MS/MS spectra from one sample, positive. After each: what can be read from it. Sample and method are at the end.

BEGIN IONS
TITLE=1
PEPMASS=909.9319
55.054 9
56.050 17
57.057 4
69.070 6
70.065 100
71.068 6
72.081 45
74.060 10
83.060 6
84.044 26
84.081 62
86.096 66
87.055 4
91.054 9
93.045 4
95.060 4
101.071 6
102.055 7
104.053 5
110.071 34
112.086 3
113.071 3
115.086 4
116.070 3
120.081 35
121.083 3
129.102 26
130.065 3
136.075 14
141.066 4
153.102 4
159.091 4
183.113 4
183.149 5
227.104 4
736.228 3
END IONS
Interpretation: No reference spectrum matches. No formula scored well. Low-mass fragments fit 136.075 C8H10NO+, 129.102 C6H13N2O+, 120.081 C8H10N+, 110.071 C5H8N3+, 102.055 C4H8NO2+, 101.071 C4H9N2O+, 91.054 C7H7+, 86.096 C5H12N+, 84.081 C5H10N+, 84.044 C4H6NO+, 83.060 C4H7N2+, 74.060 C3H8NO+, 72.081 C4H10N+, 70.065 C4H8N+, 69.070 C5H9+, 56.050 C3H6N+, 55.054 C4H7+. Often a marker: 120.081 (phenylalanine immonium), 110.071 (histidine immonium), 86.096 (leucine or isoleucine immonium); isomers are possible. It comes off at 316 s.

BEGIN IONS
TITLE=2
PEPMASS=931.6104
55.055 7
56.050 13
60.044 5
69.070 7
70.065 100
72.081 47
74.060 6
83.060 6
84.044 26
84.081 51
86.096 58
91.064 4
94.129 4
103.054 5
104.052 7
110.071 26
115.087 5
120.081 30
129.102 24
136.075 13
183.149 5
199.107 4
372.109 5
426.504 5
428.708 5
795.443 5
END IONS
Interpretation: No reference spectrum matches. No formula scored well. Low-mass fragments fit 136.075 C8H10NO+, 129.102 C6H13N2O+, 120.081 C8H10N+, 110.071 C5H8N3+, 86.096 C5H12N+, 84.081 C5H10N+, 84.044 C4H6NO+, 83.060 C4H7N2+, 74.060 C3H8NO+, 72.081 C4H10N+, 70.065 C4H8N+, 69.070 C5H9+, 56.050 C3H6N+, 55.055 C4H7+. Often a marker: 120.081 (phenylalanine immonium), 110.071 (histidine immonium), 86.096 (leucine or isoleucine immonium); isomers are possible. It comes off at 316 s.

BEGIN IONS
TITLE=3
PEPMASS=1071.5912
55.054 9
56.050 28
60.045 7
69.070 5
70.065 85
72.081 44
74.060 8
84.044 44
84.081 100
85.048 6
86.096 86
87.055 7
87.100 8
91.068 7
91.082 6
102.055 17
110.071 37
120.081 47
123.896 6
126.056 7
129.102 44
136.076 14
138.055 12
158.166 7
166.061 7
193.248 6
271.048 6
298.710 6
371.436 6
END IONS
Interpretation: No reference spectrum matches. No formula scored well. Low-mass fragments fit 138.055 C7H8NO2+, 136.076 C8H10NO+, 129.102 C6H13N2O+, 120.081 C8H10N+, 110.071 C5H8N3+, 102.055 C4H8NO2+, 87.055 C3H7N2O+, 86.096 C5H12N+, 84.081 C5H10N+, 84.044 C4H6NO+, 74.060 C3H8NO+, 72.081 C4H10N+, 70.065 C4H8N+, 69.070 C5H9+, 60.045 C2H6NO+, 56.050 C3H6N+, 55.054 C4H7+. Often a marker: 120.081 (phenylalanine immonium), 110.071 (histidine immonium), 86.096 (leucine or isoleucine immonium); isomers are possible. It comes off at 319 s.

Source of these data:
Source: Mus musculus
MS platform: Q Exactive
Study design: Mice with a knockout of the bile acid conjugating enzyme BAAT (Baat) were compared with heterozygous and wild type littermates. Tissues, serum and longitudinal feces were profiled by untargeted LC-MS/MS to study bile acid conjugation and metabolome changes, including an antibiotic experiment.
Sample metadata: extract: 70% methanol; material: jejunum; genotype: Baat knockout
Data set: BAAT knockout mouse metabolome
